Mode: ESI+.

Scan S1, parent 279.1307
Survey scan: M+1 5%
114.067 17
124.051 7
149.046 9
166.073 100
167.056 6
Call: Ion formula probably C12H20N2NaO4+. This ion alone may not settle the call. Retention 6.8 min.

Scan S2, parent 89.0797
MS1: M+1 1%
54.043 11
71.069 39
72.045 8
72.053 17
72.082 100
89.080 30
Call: Neutral losses: NH3 to 72.053, H2O to 71.069, H2O + NH3 to 54.043. Formula: undetermined. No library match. Retention 5.8 min.

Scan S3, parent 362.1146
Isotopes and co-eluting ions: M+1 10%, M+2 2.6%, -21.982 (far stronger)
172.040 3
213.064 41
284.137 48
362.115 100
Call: [M+Na]+ of C15H21N3O4S; best candidate, uncertain: CC1(C)SC(CNC(=O)C(N)c2ccc(O)cc2)NC1C(=O)O. Retention 5.5 min.
Assigned peaks: 213.064: C10H10N2NaO2+; 284.137: C14H19N3NaO2+ (loss of CH2O2S); 362.115: precursor
Ranked candidates for C15H21N3O4S [M+Na]+: CC1(C)SC(CNC(=O)C(N)c2ccc(O)cc2)NC1C(=O)O 56%; something else 44%

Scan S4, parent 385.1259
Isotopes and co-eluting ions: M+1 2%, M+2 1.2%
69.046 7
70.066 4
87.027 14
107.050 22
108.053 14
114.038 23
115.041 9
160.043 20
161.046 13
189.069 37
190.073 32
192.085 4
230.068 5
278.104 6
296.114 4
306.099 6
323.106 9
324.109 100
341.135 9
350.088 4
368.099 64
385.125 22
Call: Neutral losses: NH3 to 368.099. Low-mass fragments fit 69.046 C3H5N2+. Candidate ion formulas, none certain: C17H25N2O4S2+ 0.36. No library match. Retention 10.3 min.

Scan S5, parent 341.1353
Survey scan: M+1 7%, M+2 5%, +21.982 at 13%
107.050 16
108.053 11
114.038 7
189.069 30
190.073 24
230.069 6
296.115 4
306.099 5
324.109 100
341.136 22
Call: Neutral losses: NH3 to 324.109. Candidate ion formulas, none certain: C16H25N2O2S2+ 0.64. If right, neutral C16H24N2O2S2, [M+H]+. Under C16H25N2O2S2+: fragments: 324.109 C16H22NO2S2+, 306.099 C16H20NOS2+, 296.115 C15H22NOS2+, 230.069 C10H16NOS2+, 190.073 C8H16NS2+, 189.069 C7H13N2O2S+, 114.038 C5H8NS+, 107.050 C7H7O+. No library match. Retention 5.8 min.

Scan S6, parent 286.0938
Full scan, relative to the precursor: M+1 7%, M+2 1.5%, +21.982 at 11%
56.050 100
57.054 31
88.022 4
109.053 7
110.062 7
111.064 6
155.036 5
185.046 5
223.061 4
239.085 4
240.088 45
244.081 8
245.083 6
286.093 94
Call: Neutral losses: CH2O2 to 240.088. Low-mass fragments fit 56.050 C3H6N+. Formula: undetermined. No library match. Retention 8.7 min.

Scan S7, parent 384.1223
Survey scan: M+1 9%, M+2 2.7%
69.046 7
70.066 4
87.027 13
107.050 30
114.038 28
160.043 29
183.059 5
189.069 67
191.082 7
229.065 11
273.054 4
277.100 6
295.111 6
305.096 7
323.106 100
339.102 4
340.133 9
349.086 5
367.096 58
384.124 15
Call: [M+H]+ of C16H21N3O6S; a weak lead is amoxicilloic acid, CC1(C)SC(C(NC(=O)C(N)c2ccc(O)cc2)C(=O)O)NC1C(=O)O or something close to it. Likely class: Carboxylic acids and derivatives. Retention 9.8 min.
Assigned peaks: 69.046: C3H5N2+; 70.066: C4H8N+; 87.027: C4H7S+; 107.050: C7H7O+; 114.038: C5H8NS+; 160.043: C6H10NO2S+; 183.059: C8H11N2OS+; 191.082: C10H11N2O2+; 229.065: C9H13N2O3S+; 273.054: C10H13N2O5S+; 277.100: C14H17N2O2S+; 295.111: C14H19N2O3S+ (loss of C2H3NO3); 305.096: C15H17N2O3S+ (loss of CH5NO3); 323.106: C15H19N2O4S+ (loss of CH3NO2); 339.102: C15H19N2O5S+ (loss of CH3NO); 340.133: C15H22N3O4S+ (loss of CO2); 349.086: C16H17N2O5S+ (loss of H2O + NH3); 367.096: C16H19N2O6S+ (loss of NH3); 384.124: precursor
Ranked candidates for C16H21N3O6S [M+H]+: amoxicilloic acid, CC1(C)SC(C(NC(=O)C(N)c2ccc(O)cc2)C(=O)O)NC1C(=O)O 37%; CC(C)(S)C(N=CC(NC(=O)C(N)c1ccc(O)cc1)C(=O)O)C(=O)O 4%; something else 59%

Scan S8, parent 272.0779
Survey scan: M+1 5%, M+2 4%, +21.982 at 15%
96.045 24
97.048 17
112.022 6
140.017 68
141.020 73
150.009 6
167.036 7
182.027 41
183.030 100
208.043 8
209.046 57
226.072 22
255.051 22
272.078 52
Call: Ion formula C11H15N2O4S+; adduct and structure open. What was isolated is the M+1 isotope of that ion. Retention 7.7 min.

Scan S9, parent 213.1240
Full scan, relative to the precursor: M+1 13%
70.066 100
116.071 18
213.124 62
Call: Ion formula probably C10H17N2O3+. Likely class: Carboxylic acids and derivatives. Retention 7.3 min.
Assigned peaks: 70.066: C4H8N+; 116.071: C5H10NO2+ (loss of C5H7NO); 213.124: precursor
Ranked candidates for C10H16N2O3 [M+H]+: Pro-Pro, O=C(O)C1CCCN1C(=O)C1CCCN1 36%; something else 64%

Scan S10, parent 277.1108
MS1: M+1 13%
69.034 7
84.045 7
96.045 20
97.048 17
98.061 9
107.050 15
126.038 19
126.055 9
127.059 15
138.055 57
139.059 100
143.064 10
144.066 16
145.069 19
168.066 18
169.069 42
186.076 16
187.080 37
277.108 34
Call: Ion formula probably C11H18NO7+. What was isolated is the M+1 isotope of that ion. Retention 5.6 min.

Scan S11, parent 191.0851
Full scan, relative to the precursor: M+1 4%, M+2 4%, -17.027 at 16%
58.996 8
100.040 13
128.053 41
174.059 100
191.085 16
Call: Ion formula probably C7H15N2O2S+. Likely class: Carboxylic acids and derivatives. Retention 7.4 min.
Assigned peaks: 58.996: C2H3S+; 100.040: C4H6NO2+ (loss of C3H9NS); 128.053: C6H10NS+ (loss of CH5NO2); 174.059: C7H12NO2S+ (loss of NH3); 191.085: precursor
Ranked candidates for C7H14N2O2S [M+H]+: 2-(3-aminopropyl)-1,3-thiazolidine-4-carboxylic acid, NCCCC1NC(C(=O)O)CS1 18%; CC1(C)SC(CN)NC1C(=O)O 4%; something else 78%

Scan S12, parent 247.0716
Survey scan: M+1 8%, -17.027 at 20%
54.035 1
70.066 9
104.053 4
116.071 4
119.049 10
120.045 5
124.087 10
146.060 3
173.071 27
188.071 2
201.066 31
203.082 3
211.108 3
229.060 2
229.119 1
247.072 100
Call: C12H11N2O4+; most likely C12H10N2O4 as [M+H]+. No structure assigned. Retention 6.3 min.
Assigned peaks: 54.035: C3H4N+; 119.049: C8H7O+; 120.045: C7H6NO+; 146.060: C9H8NO+; 173.071: C10H9N2O+ (loss of C2H2O3); 188.071: C11H10NO2+ (loss of CHNO2); 201.066: C11H9N2O2+ (loss of CH2O2); 203.082: C11H11N2O2+ (loss of CO2); 229.060: C12H9N2O3+ (loss of H2O); 247.072: precursor

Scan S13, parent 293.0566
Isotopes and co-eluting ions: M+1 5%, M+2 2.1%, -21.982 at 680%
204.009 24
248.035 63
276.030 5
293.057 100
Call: [M+Na]+ of C11H14N2O4S, probably 3-(Cystein-S-yl)paracetamol, CC(=O)Nc1ccc(O)c(SCC(N)C(=O)O)c1. Retention 7.7 min.
Assigned peaks: 204.009: C8H7NNaO2S+ (loss of C3H7NO2); 248.035: C10H11NNaO3S+ (loss of CH3NO); 276.030: C11H11NNaO4S+ (loss of NH3); 293.057: precursor
Ranked candidates for C11H14N2O4S [M+Na]+: 3-(Cystein-S-yl)paracetamol, CC(=O)Nc1ccc(O)c(SCC(N)C(=O)O)c1 75%; something else 25%

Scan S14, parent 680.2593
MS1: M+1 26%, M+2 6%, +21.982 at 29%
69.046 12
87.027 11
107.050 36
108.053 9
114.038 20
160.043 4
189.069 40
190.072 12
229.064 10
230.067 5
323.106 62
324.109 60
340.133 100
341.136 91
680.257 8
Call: Ion formula probably C30H43N6O8S2+. What was isolated is the M+1 isotope of that ion. Retention 5.5 min.

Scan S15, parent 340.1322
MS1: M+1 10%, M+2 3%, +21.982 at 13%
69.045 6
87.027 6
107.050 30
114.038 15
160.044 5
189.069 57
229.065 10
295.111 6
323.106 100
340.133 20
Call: [M+H]+ of C15H21N3O4S; a weak lead is CC1(C)SC(CNC(=O)C(N)c2ccc(O)cc2)NC1C(=O)O or something close to it. Likely class: Carboxylic acids and derivatives. Retention 6.0 min.
Assigned peaks: 69.045: C3H5N2+; 87.027: C4H7S+; 107.050: C7H7O+; 114.038: C5H8NS+; 160.044: C6H10NO2S+; 189.069: C7H13N2O2S+; 229.065: C9H13N2O3S+; 295.111: C14H19N2O3S+ (loss of CH3NO); 323.106: C15H19N2O4S+ (loss of NH3); 340.133: precursor
Ranked candidates for C15H21N3O4S [M+H]+: CC1(C)SC(CNC(=O)C(N)c2ccc(O)cc2)NC1C(=O)O 39%; something else 61%

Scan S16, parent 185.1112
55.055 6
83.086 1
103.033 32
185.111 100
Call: Low-mass fragments fit 55.055 C4H7+. Candidate ion formulas, none certain: C9H17N2S+ 0.43. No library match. The spectrum may be mixed. Retention 6.7 min.

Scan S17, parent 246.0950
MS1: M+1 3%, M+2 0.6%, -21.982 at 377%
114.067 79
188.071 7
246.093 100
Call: Ion formula C8H17NNaO6+; adduct and structure open. This ion alone may not settle the call. Retention 8.6 min.

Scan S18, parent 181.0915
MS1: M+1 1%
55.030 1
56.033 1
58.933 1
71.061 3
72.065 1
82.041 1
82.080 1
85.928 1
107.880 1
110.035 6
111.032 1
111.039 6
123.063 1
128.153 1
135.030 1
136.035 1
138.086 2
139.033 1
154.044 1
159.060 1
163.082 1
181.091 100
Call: Ion formula C7H10N5O+; adduct and structure open. What was isolated is the M+1 isotope of that ion. Retention 5.4 min.

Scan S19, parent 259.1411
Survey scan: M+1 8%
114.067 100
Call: Candidate ion formulas, none certain: C10H19N4O4+ 0.14. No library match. Retention 6.7 min.

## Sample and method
Organism: Homo sapiens
Mass spectrometer: Thermo Q Exactive HF hybrid Orbitrap
Clinical group: not peanut allergic (tolerant)
Material: feces
Time: infancy
Sample metadata: allergic infant: Tolerant infant; chromatography: HILIC; SeQuant ZIC-pHILIC (150 x 2.1 mm,5um)
Dataset: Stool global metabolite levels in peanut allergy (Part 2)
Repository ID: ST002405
